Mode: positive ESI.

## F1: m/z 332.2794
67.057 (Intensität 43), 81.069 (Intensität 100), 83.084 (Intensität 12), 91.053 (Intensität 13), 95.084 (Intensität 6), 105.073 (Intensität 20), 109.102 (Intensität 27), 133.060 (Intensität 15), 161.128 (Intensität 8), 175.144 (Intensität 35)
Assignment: Best ion formula, uncertain: C18H38NO4+. RT 4.9 min.

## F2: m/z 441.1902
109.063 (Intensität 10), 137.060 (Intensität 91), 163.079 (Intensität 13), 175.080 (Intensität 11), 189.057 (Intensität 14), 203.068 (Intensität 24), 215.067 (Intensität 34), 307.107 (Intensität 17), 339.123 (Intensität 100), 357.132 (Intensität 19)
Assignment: Likely formula C25H28O7 ([M+H]+, ion C25H29O7+). A better scan would help confirm this. Confidence 0.74. RT 4.9 min.
Ranked candidates for C25H28O7 [M+H]+: COc1cc(C2Oc3c(OC)cc(C=CC=O)cc3C2COC(=O)CC(C)C)ccc1O (0.33) | other (0.67)
Fragment ions: 137.060 = C8H9O2+ | 339.123 = C20H19O5+ | 357.132 = C20H21O6+

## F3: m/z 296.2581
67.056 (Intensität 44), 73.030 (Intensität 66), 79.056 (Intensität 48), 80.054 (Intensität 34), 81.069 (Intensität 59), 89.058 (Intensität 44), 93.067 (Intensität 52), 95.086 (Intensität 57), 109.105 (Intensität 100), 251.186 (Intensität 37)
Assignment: The ion is C18H34NO2+. A better scan would help confirm this. Some main peaks are unassigned, so the spectrum may be mixed. RT 4.9 min.

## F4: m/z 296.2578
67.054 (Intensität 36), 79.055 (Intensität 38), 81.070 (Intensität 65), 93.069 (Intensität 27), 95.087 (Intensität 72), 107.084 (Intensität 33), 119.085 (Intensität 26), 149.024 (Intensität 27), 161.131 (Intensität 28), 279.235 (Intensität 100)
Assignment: The ion is C18H34NO2+. A better scan would help confirm this. RT 5.0 min.

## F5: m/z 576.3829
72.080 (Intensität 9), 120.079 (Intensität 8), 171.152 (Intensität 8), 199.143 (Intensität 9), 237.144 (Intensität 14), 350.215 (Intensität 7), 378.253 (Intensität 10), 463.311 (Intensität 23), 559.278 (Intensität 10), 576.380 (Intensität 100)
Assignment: Low-mass fragments fit 72.080 C4H10N+. RT 5.0 min.

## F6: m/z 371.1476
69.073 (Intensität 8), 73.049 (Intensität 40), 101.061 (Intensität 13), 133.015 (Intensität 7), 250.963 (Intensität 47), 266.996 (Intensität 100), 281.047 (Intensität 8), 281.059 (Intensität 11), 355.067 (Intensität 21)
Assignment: Reads as siloxane background ion. Confidence 0.95. RT 5.0 min.

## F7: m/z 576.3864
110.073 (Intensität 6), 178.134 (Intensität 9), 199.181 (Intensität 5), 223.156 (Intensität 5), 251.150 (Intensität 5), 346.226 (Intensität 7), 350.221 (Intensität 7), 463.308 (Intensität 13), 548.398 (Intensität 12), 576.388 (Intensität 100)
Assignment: Likely formula C29H49N7O5 ([M+H]+, ion C29H50N7O5+). A better scan would help confirm this. Confidence 0.81. RT 5.1 min.
Fragment ions: 178.134 = C10H16N3+ | 199.181 = C11H23N2O+ | 223.156 = C11H19N4O+ | 251.150 = C12H19N4O2+ | 350.221 = C19H30N2O4+• | 463.308 = C28H39N4O2+ | 576.388 = C29H50N7O5+ precursor

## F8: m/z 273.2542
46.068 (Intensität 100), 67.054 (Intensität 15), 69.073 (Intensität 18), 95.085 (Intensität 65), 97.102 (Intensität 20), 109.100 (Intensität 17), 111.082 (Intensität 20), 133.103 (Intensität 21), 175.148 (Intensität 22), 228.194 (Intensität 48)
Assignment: Low-mass fragments fit 97.102 C7H13+, 95.085 C7H11+, 67.054 C5H7+. RT 5.1 min.

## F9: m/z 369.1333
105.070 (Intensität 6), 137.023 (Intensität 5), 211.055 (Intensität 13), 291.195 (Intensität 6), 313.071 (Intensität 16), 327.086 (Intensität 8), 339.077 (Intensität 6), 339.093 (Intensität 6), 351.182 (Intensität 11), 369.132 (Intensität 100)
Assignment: Likely formula C21H20O6 ([M+H]+, ion C21H21O6+). RT 5.2 min.

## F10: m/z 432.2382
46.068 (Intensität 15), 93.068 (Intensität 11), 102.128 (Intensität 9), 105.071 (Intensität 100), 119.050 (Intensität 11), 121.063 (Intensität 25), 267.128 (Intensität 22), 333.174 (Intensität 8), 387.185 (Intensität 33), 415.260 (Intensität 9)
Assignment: Low-mass fragments fit 105.071 C8H9+, 102.128 C6H16N+. RT 5.2 min.

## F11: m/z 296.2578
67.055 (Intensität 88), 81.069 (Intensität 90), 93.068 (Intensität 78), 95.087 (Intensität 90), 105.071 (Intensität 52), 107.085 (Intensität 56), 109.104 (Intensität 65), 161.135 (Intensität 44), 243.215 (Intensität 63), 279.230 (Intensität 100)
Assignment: The ion is C18H34NO2+. A better scan would help confirm this. RT 5.3 min.

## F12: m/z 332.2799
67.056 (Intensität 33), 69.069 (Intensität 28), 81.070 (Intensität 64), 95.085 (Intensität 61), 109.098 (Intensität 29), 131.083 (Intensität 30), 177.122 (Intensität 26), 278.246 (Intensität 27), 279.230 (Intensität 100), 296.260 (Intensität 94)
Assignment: The ion is C18H38NO4+. A better scan would help confirm this. Confidence 0.93. RT 5.3 min.
Fragment ions: 69.069 = C5H9+ | 81.070 = C6H9+ | 95.085 = C7H11+ | 279.230 = C18H31O2+ | 296.260 = C18H34NO2+

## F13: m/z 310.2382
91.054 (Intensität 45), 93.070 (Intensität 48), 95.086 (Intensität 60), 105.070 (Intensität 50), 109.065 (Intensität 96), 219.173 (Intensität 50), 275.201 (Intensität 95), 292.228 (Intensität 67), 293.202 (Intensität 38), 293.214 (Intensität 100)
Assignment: The ion is C18H32NO3+. Confidence 0.98. RT 5.3 min.
Fragment ions: 91.054 = C7H7+ | 93.070 = C7H9+ | 95.086 = C7H11+ | 105.070 = C8H9+ | 109.065 = C7H9O+ | 219.173 = C15H23O+ | 275.201 = C18H27O2+ | 292.228 = C18H30NO2+

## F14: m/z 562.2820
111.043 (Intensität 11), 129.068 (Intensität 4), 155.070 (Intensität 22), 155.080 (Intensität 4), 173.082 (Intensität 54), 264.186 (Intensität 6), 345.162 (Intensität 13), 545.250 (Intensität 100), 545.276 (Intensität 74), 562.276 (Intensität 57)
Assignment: No annotation. RT 5.3 min.

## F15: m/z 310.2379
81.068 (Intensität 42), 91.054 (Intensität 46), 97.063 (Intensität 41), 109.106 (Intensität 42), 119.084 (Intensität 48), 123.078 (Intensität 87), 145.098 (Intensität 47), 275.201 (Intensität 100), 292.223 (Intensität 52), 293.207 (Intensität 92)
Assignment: The ion is C18H32NO3+. RT 5.4 min.

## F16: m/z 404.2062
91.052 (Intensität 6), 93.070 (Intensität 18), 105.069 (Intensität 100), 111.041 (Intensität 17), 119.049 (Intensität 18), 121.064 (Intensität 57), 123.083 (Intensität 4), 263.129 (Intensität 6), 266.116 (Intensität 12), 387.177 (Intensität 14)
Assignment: Best ion formula, uncertain: C22H30NO6+. This ion alone may not settle the call. RT 5.4 min.

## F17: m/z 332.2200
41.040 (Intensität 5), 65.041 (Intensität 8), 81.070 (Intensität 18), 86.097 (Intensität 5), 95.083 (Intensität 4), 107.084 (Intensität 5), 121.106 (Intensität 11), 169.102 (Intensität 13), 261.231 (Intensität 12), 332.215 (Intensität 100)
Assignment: Low-mass fragments fit 169.102 C13H13+, 86.097 C5H12N+, 81.070 C6H9+. Commonly read as 86.097 (leucine or isoleucine immonium), though other structures fit. RT 5.4 min.

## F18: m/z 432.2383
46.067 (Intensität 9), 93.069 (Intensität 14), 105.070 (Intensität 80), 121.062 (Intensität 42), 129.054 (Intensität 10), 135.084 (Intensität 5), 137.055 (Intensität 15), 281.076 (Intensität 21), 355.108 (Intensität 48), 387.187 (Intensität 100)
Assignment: Best ion formula, uncertain: C24H34NO6+. A better scan would help confirm this. Some main peaks are unassigned, so the spectrum may be mixed. RT 5.4 min.

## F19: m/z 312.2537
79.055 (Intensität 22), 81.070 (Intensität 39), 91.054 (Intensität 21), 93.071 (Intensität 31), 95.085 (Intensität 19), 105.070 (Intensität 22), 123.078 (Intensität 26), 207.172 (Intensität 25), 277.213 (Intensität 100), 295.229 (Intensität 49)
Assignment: The ion is C18H34NO3+. A better scan would help confirm this. RT 5.4 min.

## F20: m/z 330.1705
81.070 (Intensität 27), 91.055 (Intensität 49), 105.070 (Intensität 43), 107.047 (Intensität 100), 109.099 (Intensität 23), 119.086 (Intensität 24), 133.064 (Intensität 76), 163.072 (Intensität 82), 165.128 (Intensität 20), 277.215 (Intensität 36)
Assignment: The ion is C19H24NO4+. A better scan would help confirm this. Some main peaks are unassigned, so the spectrum may be mixed. RT 5.4 min.

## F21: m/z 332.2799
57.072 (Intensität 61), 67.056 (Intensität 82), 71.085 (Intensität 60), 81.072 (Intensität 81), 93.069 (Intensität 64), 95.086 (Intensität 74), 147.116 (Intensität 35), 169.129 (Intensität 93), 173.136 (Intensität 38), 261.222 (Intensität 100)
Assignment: Likely formula C18H34O4 ([M+NH4]+, ion C18H38NO4+). RT 5.4 min.

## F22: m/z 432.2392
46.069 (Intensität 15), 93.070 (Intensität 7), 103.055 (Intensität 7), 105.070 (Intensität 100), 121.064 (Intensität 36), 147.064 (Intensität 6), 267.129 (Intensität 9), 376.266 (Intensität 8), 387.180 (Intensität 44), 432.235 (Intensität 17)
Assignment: Best ion formula, uncertain: C24H34NO6+. Confidence 0.85. RT 5.4 min.
Fragment ions: 93.070 = C7H9+ | 103.055 = C8H7+ | 105.070 = C8H9+ | 121.064 = C8H9O+ | 387.180 = C22H27O6+ | 432.235 = C24H34NO6+ precursor

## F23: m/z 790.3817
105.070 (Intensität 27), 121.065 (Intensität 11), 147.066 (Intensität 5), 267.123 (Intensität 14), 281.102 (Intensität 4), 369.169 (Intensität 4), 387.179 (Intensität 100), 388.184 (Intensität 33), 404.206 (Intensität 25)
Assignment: Best ion formula, uncertain: C44H56NO12+. This ion alone may not settle the call. Confidence 0.65. RT 5.4 min.
Fragment ions: 105.070 = C8H9+ | 121.065 = C8H9O+ | 147.066 = C6H11O4+ | 267.123 = C14H19O5+ | 369.169 = C22H25O5+ | 387.179 = C22H27O6+ | 404.206 = C22H30NO6+

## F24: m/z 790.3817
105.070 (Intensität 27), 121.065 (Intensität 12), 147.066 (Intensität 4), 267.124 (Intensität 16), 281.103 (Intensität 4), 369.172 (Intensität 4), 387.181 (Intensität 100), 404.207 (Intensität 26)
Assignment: Best ion formula, uncertain: C44H56NO12+. This ion alone may not settle the call. Confidence 0.64. RT 5.5 min.
Fragment ions: 105.070 = C8H9+ | 121.065 = C8H9O+ | 147.066 = C6H11O4+ | 267.124 = C14H19O5+ | 281.103 = C14H17O6+ | 387.181 = C22H27O6+ | 404.207 = C22H30NO6+

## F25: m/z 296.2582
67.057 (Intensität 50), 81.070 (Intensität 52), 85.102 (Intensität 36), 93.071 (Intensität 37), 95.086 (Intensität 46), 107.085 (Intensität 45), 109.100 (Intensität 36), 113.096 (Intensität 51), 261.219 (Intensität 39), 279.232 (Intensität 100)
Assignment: Likely the lipid FA 18:2;O amide (C18H33NO2, [M+H]+). Confidence 0.75. RT 5.5 min.
Fragment ions: 81.070 = C6H9+ | 85.102 = C6H13+ | 93.071 = C7H9+ | 95.086 = C7H11+ | 107.085 = C8H11+ | 109.100 = C8H13+ | 113.096 = C7H13O+ | 279.232 = C18H31O2+

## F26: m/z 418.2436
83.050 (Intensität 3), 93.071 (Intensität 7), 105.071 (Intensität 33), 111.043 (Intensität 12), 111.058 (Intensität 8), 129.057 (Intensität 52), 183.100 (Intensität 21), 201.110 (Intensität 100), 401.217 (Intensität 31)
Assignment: The ion is C20H36NO8+. Confidence 1.00. RT 5.5 min.
Fragment ions: 93.071 = C7H9+ | 105.071 = C8H9+ | 111.043 = C6H7O2+ | 401.217 = C20H33O8+

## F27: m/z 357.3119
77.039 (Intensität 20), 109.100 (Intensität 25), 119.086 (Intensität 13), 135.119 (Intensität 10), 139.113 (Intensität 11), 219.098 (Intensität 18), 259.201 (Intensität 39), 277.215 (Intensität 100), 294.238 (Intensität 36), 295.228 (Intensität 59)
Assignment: Best ion formula, uncertain: C20H41N2O3+. Some main peaks are unassigned, so the spectrum may be mixed. RT 5.5 min.

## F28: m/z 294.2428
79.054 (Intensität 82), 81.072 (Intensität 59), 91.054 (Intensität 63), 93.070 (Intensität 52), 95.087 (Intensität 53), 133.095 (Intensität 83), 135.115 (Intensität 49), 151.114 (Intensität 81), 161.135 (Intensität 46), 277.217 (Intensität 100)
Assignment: The ion is C18H32NO2+. Some main peaks are unassigned, so the spectrum may be mixed. RT 5.6 min.

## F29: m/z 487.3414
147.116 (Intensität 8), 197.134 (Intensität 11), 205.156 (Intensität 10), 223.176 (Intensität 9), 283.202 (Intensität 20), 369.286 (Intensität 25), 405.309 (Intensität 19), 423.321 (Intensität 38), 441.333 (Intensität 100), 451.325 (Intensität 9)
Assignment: Likely formula C30H46O5 ([M+H]+, ion C30H47O5+). Some main peaks are unassigned, so the spectrum may be mixed. RT 5.6 min.

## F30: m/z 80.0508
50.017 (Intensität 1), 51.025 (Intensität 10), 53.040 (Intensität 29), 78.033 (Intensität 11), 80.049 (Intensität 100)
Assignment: The ion is C5H6N+. RT 5.6 min.

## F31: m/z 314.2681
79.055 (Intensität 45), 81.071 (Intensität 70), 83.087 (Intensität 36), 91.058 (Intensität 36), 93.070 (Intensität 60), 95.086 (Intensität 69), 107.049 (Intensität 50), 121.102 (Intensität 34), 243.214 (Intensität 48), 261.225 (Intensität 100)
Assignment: The ion is C18H36NO3+. Some main peaks are unassigned, so the spectrum may be mixed. RT 5.6 min.

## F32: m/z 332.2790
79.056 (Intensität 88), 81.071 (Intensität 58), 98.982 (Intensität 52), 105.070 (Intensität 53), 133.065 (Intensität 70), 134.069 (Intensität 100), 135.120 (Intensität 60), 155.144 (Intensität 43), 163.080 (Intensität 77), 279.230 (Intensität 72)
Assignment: Best ion formula, uncertain: C18H38NO4+. RT 5.6 min.

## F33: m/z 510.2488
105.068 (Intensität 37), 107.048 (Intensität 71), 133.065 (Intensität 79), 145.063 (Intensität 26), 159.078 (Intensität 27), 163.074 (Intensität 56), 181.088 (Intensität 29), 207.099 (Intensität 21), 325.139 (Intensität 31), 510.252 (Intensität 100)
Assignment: The ion is C29H36NO7+. A better scan would help confirm this. RT 5.6 min.

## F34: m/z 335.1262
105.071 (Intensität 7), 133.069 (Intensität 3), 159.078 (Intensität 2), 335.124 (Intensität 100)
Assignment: Best ion formula, uncertain: C19H20NaO4+. Confidence 0.71. RT 5.6 min.
Ranked candidates for C19H20O4 [M+Na]+: 2-phenylethyl (E)-3-(3,4-dimethoxyphenyl)prop-2-enoate, COc1ccc(C=CC(=O)OCCc2ccccc2)cc1OC (0.10) | other (0.90)
Fragment ions: 105.071 = C8H9+ | 159.078 = C9H12NaO+ | 335.124 = C19H20NaO4+ precursor

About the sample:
Acquired on: TripleTOF 5600
Study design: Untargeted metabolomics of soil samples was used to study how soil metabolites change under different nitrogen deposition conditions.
Run type: pooled QC
Method: positive mode, TripleTOF 5600
Project: Nitrogen deposition soil samples
Accession: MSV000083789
